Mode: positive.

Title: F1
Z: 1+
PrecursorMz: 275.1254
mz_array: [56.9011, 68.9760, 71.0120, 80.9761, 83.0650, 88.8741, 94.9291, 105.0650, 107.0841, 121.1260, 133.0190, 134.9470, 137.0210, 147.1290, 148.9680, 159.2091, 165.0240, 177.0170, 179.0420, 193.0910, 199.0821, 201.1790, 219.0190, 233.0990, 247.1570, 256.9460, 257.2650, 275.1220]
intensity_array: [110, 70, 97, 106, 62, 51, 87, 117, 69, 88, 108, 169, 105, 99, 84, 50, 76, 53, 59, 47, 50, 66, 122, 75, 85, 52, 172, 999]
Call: Not annotated. It comes off at 2.2 min.

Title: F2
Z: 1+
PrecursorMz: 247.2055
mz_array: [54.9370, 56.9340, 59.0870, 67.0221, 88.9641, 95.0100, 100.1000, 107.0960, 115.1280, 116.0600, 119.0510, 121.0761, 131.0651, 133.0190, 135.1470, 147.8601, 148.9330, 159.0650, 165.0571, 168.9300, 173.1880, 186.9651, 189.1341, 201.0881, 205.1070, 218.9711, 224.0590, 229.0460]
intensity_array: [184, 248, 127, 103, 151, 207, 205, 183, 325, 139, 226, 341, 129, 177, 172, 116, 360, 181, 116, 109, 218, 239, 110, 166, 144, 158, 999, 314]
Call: No annotation. It comes off at 2.2 min.

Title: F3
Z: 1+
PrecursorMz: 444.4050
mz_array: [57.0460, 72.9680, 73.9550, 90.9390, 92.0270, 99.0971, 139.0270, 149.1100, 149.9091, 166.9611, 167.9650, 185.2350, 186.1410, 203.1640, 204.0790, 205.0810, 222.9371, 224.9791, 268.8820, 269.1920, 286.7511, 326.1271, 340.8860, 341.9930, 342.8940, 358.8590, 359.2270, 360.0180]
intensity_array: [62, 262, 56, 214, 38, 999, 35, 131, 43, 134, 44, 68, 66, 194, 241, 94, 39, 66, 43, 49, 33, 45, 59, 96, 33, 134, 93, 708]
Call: Ion formula probably C26H54NO4+. Much of the strong signal is not assigned to this ion. It comes off at 2.2 min.

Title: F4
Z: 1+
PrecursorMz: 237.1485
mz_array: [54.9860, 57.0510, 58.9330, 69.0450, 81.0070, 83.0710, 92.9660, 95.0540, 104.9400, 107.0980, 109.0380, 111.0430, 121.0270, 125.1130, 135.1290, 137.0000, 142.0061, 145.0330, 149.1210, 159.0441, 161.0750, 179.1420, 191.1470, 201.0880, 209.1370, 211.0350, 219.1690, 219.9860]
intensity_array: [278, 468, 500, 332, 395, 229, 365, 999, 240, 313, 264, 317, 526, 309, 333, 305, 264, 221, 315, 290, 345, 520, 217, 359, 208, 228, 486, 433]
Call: Ion formula probably C14H21O3+. Much of the strong signal is not assigned to this ion. It comes off at 2.2 min.

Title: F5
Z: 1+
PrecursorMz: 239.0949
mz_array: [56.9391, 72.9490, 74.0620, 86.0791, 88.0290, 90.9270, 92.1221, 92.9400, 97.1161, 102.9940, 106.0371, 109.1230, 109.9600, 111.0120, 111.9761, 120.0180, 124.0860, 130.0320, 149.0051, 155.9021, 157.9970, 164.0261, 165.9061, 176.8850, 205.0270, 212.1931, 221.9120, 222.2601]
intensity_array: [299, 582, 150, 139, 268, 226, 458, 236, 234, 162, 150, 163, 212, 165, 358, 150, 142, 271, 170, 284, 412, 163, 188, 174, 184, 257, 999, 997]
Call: No confident match or formula. It comes off at 2.2 min.

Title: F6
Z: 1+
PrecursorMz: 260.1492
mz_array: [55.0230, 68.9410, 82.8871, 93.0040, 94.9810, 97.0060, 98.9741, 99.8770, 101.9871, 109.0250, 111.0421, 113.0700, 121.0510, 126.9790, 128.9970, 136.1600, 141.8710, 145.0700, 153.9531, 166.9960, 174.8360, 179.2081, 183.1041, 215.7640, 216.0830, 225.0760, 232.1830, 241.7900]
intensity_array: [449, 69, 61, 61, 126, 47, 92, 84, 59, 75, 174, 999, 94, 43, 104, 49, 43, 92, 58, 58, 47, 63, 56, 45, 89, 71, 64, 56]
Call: Ion formula probably C12H22NO5+. This scan alone may not settle the call. Much of the strong signal is not assigned to this ion. It comes off at 2.2 min.

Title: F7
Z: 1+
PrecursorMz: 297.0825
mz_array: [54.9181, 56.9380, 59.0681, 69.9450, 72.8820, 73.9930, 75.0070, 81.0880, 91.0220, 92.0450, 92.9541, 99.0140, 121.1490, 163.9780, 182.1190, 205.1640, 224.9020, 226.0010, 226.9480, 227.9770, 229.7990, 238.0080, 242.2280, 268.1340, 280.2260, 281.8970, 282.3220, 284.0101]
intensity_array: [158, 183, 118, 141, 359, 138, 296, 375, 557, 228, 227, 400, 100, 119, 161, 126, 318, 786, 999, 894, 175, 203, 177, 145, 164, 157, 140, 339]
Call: Losses from the precursor: C3H9N to 238.0080. It comes off at 2.2 min.

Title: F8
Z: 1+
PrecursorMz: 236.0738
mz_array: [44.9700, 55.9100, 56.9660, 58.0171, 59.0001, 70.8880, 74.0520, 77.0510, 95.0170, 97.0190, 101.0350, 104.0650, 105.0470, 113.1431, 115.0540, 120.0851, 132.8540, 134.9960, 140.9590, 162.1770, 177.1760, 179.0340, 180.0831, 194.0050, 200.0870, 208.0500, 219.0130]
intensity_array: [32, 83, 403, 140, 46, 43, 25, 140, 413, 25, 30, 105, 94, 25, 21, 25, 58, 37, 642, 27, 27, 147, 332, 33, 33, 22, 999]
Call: The ion is C12H14NO2S+. This scan alone may not settle the call. Much of the strong signal is not assigned to this ion. It comes off at 2.2 min.

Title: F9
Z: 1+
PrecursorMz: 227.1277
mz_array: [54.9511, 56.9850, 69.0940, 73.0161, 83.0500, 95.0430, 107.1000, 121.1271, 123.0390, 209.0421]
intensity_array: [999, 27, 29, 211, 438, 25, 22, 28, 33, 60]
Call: The ion is C12H19O4+. This scan alone may not settle the call. Much of the strong signal is not assigned to this ion. It comes off at 2.2 min.

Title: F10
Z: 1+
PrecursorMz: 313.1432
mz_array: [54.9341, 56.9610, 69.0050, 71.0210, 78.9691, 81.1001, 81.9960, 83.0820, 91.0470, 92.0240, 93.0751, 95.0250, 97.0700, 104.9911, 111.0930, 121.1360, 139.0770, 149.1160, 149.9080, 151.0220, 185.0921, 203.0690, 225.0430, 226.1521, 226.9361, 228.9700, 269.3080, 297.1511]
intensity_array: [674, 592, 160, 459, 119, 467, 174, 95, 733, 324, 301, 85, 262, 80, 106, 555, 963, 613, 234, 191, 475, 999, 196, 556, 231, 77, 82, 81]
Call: Ion formula probably C19H21O4+. Much of the strong signal is not assigned to this ion. It comes off at 2.2 min.

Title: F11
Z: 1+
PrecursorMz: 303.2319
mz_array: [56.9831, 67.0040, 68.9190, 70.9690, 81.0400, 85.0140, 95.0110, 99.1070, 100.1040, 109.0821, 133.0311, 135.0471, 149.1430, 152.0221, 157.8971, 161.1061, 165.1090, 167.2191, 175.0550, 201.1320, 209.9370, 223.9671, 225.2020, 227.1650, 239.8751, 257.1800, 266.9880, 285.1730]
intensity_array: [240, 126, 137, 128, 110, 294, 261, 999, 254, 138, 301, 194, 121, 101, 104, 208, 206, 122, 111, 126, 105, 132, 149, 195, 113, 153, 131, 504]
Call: The ion is C20H31O2+. This scan alone may not settle the call. Much of the strong signal is not assigned to this ion. It comes off at 2.2 min.

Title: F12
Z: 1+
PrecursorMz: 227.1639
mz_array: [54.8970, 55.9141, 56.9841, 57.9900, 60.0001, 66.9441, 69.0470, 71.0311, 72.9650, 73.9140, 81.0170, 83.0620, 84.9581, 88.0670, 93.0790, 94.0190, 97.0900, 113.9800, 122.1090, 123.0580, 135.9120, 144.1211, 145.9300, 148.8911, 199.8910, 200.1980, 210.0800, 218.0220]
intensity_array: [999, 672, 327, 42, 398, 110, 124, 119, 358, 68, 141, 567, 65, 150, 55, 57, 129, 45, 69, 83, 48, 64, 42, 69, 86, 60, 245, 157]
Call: The ion is C13H23O3+. This scan alone may not settle the call. Much of the strong signal is not assigned to this ion. It comes off at 2.2 min.

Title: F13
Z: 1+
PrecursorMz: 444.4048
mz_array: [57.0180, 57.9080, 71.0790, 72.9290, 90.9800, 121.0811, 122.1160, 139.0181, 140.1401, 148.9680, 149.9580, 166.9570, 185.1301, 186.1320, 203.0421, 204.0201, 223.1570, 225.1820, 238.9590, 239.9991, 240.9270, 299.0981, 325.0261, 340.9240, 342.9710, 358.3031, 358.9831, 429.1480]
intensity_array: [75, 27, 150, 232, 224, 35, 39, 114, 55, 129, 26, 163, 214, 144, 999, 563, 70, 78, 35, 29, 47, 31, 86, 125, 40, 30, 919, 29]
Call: Ion formula probably C26H54NO4+. Much of the strong signal is not assigned to this ion. It comes off at 2.2 min.

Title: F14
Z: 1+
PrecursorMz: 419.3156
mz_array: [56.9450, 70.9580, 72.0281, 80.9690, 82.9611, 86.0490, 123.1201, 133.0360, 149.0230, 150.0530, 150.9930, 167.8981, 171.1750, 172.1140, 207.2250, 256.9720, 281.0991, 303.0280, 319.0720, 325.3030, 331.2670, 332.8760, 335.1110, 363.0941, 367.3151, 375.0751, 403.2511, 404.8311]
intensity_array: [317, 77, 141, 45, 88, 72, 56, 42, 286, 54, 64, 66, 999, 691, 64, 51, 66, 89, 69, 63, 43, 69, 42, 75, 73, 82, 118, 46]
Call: Ion formula probably C26H43O4+. It comes off at 2.2 min.

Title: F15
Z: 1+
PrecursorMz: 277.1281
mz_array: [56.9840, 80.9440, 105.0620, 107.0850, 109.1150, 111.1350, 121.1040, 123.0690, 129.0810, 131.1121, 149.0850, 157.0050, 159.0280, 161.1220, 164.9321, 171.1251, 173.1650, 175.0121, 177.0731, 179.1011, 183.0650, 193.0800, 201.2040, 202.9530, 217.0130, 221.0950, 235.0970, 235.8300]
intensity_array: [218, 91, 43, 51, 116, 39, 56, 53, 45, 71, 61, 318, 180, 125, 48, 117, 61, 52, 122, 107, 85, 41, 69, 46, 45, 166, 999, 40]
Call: Unknown. It comes off at 2.2 min.

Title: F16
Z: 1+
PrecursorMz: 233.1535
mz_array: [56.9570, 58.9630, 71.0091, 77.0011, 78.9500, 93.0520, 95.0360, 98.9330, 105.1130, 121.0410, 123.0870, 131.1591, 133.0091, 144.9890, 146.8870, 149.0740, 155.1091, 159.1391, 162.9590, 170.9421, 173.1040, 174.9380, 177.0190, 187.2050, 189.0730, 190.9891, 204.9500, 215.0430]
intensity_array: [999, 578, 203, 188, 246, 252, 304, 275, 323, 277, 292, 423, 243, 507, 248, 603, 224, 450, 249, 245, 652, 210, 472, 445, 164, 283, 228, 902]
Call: Unknown. It comes off at 2.2 min.

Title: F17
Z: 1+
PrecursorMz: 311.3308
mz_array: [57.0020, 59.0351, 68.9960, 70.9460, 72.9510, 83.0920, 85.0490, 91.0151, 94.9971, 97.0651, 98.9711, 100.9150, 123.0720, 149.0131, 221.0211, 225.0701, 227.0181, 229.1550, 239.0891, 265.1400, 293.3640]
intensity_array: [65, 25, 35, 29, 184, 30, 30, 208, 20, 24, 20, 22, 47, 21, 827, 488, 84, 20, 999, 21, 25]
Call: Likely siloxane background ion. This scan alone may not settle the call. Estimated probability 0.93. It comes off at 2.2 min.

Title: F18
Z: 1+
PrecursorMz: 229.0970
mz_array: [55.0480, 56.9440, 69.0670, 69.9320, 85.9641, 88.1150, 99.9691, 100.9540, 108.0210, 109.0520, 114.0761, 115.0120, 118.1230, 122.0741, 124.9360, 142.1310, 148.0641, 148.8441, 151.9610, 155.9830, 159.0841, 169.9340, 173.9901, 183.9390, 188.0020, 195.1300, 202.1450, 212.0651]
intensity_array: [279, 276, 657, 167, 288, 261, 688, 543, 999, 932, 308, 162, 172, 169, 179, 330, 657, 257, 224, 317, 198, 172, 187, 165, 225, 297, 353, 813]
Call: Ion formula probably C13H13N2O2+. Much of the strong signal is not assigned to this ion. It comes off at 2.2 min.

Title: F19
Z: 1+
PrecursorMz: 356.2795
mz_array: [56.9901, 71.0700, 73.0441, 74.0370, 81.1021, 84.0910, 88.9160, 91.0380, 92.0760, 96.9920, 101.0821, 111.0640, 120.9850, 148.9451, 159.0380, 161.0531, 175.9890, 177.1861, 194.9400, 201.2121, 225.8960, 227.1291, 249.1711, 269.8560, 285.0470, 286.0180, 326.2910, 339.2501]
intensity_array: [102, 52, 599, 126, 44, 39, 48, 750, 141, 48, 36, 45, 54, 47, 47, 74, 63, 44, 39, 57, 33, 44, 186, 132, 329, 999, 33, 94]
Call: Ion formula probably C20H38NO4+. Much of the strong signal is not assigned to this ion. It comes off at 2.2 min.

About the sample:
Sample origin: Homo sapiens
Instrument: Orbitrap Eclipse
This injection: method: MS/MS in quadrupole linear ion trap; material: plasma (NIST SRM 1950 reference material)
Study: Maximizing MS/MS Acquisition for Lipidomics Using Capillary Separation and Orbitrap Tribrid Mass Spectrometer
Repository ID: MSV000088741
